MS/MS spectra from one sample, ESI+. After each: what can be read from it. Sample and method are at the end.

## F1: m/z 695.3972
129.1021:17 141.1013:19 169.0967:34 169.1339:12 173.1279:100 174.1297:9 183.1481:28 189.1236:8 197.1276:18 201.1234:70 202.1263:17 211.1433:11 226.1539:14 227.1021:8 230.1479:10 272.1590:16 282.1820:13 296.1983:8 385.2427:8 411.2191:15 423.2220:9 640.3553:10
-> No formula scored well. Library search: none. Retention time: 3.3 min.

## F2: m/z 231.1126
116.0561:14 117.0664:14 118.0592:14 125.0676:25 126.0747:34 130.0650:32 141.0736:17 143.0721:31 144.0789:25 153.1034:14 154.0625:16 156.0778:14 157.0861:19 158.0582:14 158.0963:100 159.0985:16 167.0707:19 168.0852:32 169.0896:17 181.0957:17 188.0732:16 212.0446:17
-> The ion is C13H15N2O2+. Some main peaks are unassigned, so the spectrum may be mixed. Retention time: 2.3 min.

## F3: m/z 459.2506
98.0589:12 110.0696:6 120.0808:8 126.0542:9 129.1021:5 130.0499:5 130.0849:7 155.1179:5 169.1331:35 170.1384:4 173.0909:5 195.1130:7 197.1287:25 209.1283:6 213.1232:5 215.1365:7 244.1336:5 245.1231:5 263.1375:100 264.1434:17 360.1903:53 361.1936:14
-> Ranked ion formulas (unconfirmed): C25H35N2O6+ 0.08. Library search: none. Retention time: 3.2 min.

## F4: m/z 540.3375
126.0554:11[C6H8NO2+] 129.1026:9[C6H13N2O+] 134.0738:9 147.0774:8[C5H11N2O3+] 156.0116:9 166.0586:8 183.1494:57[C10H19N2O+] 184.1530:9 203.1013:9 211.1427:52 212.1483:10 213.1221:9 217.1282:8[C8H17N4O3+] 245.1292:10[C14H17N2O2+] 293.1619:10 308.1940:16 309.1910:10 312.1903:14 330.2009:26 427.2534:100[C20H35N4O6+ loss of C6H11NO] 428.2571:19 540.3386:12[C26H46N5O7+ (precursor)]
-> Tentative composition C26H46N5O7+. (p = 0.58). Retention time: 3.3 min.
Structure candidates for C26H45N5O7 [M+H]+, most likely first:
  CCC(C)C(N)C(=O)N1CCCC1C(=O)N1CCCC1C(=O)NC(C(=O)NC(C(=O)O)C(C)O)C(C)CC (in silico) (0.11)
  CCC(C)C(N)C(=O)N1CCCC1C(=O)N1CCCC1C(=O)NC(CC(C)C)C(=O)NC(C(=O)O)C(C)O (0.08)
  none of these (0.81)

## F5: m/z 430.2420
86.0951:24[C5H12N+] 102.0910:13[C5H12NO+] 115.0394:15[C5H7O3+ (*C(=O)CCC(=O)OC)] 115.0886:23 116.0694:16[C5H10NO2+] 119.0518:13 123.1171:18[C9H15+] 128.1057:12[C7H14NO+] 130.0656:16[C9H8N+] 159.0638:40[C7H11O4+ (*CCOC(=O)CCC(=O)OC)] 171.1130:13 173.1284:18 174.1320:12 211.1082:14 213.1221:13 216.1213:100[C10H18NO4+] 217.1247:15 226.1727:12 227.1415:13[C16H19O+] 243.1063:16[C8H19O8+ loss of C13H17N] 269.1157:14 323.1279:20
-> Likely COC(=O)CCC(=O)OCCN1C(C)(C)CC(OC(=O)CCC(=O)OC)CC1(C)C (C21H35NO8, [M+H]+). This scan alone may not settle the call. (p = 0.73). Retention time: 3.5 min.
Structure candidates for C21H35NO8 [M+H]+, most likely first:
  COC(=O)CCC(=O)OCCN1C(C)(C)CC(OC(=O)CCC(=O)OC)CC1(C)C (0.73)
  none of these (0.27)

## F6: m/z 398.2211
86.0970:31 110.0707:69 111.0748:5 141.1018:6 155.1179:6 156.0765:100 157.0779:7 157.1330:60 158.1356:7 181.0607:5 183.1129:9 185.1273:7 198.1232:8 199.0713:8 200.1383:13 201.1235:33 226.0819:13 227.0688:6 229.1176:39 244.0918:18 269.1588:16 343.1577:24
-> Low-mass fragments fit 86.0970 C5H12N+. Often a marker: 86.0970 (leucine or isoleucine immonium); isomers are possible. No formula scored well. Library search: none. Retention time: 2.8 min.

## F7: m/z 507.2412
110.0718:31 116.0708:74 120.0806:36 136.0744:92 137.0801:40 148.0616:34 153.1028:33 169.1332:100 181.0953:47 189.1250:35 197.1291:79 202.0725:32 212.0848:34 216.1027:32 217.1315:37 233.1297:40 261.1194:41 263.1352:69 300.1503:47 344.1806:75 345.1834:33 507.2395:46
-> Low-mass fragments fit 116.0708 C5H10NO2+. No formula scored well. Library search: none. Retention time: 2.5 min.

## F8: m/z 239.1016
107.0652:5 121.0734:10 132.0672:6[C5H10NO3+ loss of C6H5NO] 133.0732:8 134.0778:5 135.0905:43[C8H11N2+ loss of C3H4O4] 136.0743:6[C8H10NO+ loss of C3H5NO3] 136.0991:100 137.1036:6 147.0911:44[C9H11N2+ loss of C2H4O4] 148.0949:12 149.0720:8[C8H9N2O+ loss of C3H6O3] 149.1057:22[C9H13N2+ loss of C2H2O4] 150.1067:6 155.0594:3 168.0857:4 175.0845:4 179.0740:5 193.0964:8[C10H13N2O2+ loss of CH2O2] 195.1135:12[C10H15N2O2+ loss of CO2] 197.1133:3 221.0887:5
-> Likely formula C11H14N2O4 ([M+H]+, ion C11H15N2O4+). (p = 0.81). Retention time: 2.2 min.

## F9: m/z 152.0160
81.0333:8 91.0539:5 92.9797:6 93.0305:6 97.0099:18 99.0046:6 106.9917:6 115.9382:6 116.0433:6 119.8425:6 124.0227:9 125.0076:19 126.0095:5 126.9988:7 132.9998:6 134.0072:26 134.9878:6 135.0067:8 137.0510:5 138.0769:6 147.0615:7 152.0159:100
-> Likely formula C7H5NOS ([M+H]+, ion C7H6NOS+). Retention time: 2.7 min.

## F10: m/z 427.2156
76.0241:9 84.0422:11 124.0746:10 140.0690:16 155.1163:13[C8H15N2O+] 167.0821:9[C8H11N2O2+] 168.0614:9[C3H10N3O5+] 169.1318:20[C9H17N2O+] 181.0947:10 185.0929:11[C8H13N2O3+] 198.1318:11 205.1413:12 207.1156:12[C16H15+] 214.0881:10[C13H12NO2+] 215.1382:100[C10H19N2O3+] 216.1418:16 220.1485:11 224.1308:10 264.1327:9[C13H18N3O3+ loss of C6H13NO4] 267.1112:25 279.1380:13 411.1964:10
-> Tentative composition C19H31N4O7+. This scan alone may not settle the call. (p = 0.78). Retention time: 2.3 min.

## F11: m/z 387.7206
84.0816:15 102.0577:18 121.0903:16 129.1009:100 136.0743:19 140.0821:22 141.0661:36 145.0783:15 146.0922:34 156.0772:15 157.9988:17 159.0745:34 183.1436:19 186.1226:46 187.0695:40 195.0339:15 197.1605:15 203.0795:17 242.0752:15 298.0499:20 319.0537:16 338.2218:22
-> Low-mass fragments fit 84.0816 C5H10N+. No formula scored well. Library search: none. Retention time: 2.1 min.

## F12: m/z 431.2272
84.0789:30 86.0971:34[C5H12N+] 110.0701:33[C5H8N3+] 110.0939:20 116.0704:48[C5H10NO2+] 120.0810:95[C8H10N+] 130.0871:20[C6H12NO2+] 135.0905:24[C8H11N2+] 141.1020:70[C7H13N2O+] 148.0621:28[C5H10NO4+] 169.0978:93[C8H13N2O2+] 183.1498:44[C10H19N2O+] 211.1448:29[C11H19N2O2+] 217.0751:22[C15H9N2+] 217.1339:66[C13H17N2O+] 243.1281:24 245.1274:100 263.1386:27[C14H19N2O3+ loss of C8H12N2O2] 284.1266:21 290.1408:38[C16H20NO4+ loss of C6H11N3O] 291.1356:21 316.1638:22[C17H22N3O3+ loss of C5H9NO2]
-> Likely formula C22H30N4O5 ([M+H]+, ion C22H31N4O5+). This scan alone may not settle the call. (p = 0.79). Retention time: 3.3 min.
Structure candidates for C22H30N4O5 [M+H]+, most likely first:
  CC(N)C(=O)N1CCCC1C(=O)NC(Cc1ccccc1)C(=O)N1CCCC1C(=O)O (in silico) (0.16)
  none of these (0.84)

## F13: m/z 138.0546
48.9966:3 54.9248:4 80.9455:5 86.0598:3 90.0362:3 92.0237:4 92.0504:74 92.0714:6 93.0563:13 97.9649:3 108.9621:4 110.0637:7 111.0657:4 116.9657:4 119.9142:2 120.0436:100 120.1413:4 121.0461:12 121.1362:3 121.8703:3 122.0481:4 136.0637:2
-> Mass differences fit H2O to 120.0436, CH2O2 to 92.0504. Ranked ion formulas (unconfirmed): C7H8NO2+ 0.92. The first would be C7H7NO2 as [M+H]+. Assuming C7H8NO2+: fragment formulas: 120.0436 C7H6NO+, 92.0504 C6H6N+. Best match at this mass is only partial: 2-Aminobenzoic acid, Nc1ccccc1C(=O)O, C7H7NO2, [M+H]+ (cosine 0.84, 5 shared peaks). Retention time: 2.1 min.

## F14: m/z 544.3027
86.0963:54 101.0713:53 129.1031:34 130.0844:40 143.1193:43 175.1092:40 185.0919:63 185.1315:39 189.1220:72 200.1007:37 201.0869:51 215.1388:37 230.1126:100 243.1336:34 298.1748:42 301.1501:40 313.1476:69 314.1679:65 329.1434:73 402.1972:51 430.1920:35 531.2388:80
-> Low-mass fragments fit 101.0713 C4H9N2O+, 86.0963 C5H12N+. Often a marker: 86.0963 (leucine or isoleucine immonium); isomers are possible. No formula scored well. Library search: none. Retention time: 3.7 min.

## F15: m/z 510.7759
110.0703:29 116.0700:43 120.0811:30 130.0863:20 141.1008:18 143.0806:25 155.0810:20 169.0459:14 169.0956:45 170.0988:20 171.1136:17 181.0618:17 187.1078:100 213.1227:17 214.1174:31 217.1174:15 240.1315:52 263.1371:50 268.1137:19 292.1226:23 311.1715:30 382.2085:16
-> Low-mass fragments fit 116.0700 C5H10NO2+. No formula scored well. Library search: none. Retention time: 2.7 min.

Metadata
Source given for the study: environmental samples
Mass spectrometer: maXis
Preparation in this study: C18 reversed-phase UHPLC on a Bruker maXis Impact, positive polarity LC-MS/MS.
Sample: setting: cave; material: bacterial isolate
Project: Cave Bacteria Metabolic Profiling
MassIVE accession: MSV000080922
